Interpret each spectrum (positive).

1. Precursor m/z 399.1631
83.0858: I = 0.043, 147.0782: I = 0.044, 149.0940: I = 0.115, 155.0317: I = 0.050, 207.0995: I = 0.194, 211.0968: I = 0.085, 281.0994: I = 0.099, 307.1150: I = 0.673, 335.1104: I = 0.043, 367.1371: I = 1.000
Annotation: C17H28NaO9+; most likely C17H28O9 as [M+Na]+. No structure assigned. Estimated probability 0.82. Retention 405 s.
Assigned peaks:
367.1371 = C16H24NaO8+ (CH4O lost)
307.1150 = C14H20NaO6+ (C3H8O3 lost)
281.0994 = C12H18NaO6+ (C5H10O3 lost)
211.0968 = C11H15O4+ (C6H13NaO5 lost)
207.0995 = C10H16NaO3+ (C7H12O6 lost)
155.0317 = C5H8NaO4+
149.0940 = C8H14NaO+
147.0782 = C8H12NaO+
83.0858 = C6H11+

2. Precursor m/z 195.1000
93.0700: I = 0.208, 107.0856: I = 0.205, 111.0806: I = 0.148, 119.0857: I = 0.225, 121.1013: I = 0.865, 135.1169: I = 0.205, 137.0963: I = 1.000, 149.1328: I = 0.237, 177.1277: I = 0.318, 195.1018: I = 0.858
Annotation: Best ion formula, uncertain: C11H15O3+. Estimated probability 0.90. Retention 403 s.
Assigned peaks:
195.1018 = C11H15O3+ precursor
137.0963 = C9H13O+ (C2H2O2 lost)
121.1013 = C9H13+ (C2H2O3 lost)
119.0857 = C9H11+ (C2H4O3 lost)
111.0806 = C7H11O+ (C4H4O2 lost)
107.0856 = C8H11+ (C3H4O3 lost)
93.0700 = C7H9+ (C4H6O3 lost)

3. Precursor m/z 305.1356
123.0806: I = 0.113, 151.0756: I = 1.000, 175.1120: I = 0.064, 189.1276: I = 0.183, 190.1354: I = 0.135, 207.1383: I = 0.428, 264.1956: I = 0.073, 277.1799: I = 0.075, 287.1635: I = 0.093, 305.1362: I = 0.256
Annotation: C15H22NaO5+; most likely C15H22O5 as [M+Na]+. No structure assigned. This scan alone may not settle the call. Estimated probability 0.73. Retention 401 s.
Chance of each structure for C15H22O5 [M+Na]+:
artemisinin, CC1CCC2C(C)C(=O)OC3OC4(C)CCC1C32OO4 (0.14)
CC(=O)C1CCC(C)C2CCC3(C)OC(OC=O)C12O3 (0.06)
CC1CCC2(O)C(C)(O)C(=O)OC23CC(C)(C)C2OC123 (0.03)
other (0.77)
Assigned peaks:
305.1362 = C15H22NaO5+ precursor
207.1383 = C13H19O2+ (C2H3NaO3 lost)
190.1354 = C13H18O+•
189.1276 = C13H17O+ (C2H5NaO4 lost)
175.1120 = C12H15O+ (C3H7NaO4 lost)
151.0756 = C9H11O2+ (C6H11NaO3 lost)
123.0806 = C8H11O+ (C7H11NaO4 lost)

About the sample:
Sample origin: Pseudo-nitzschia hasleana
Mass spectrometer: Q-Exactive
This injection: extract: unfiltered; material: culture dissolved organic matter
Title: Pseudonitzschia Metabolomes
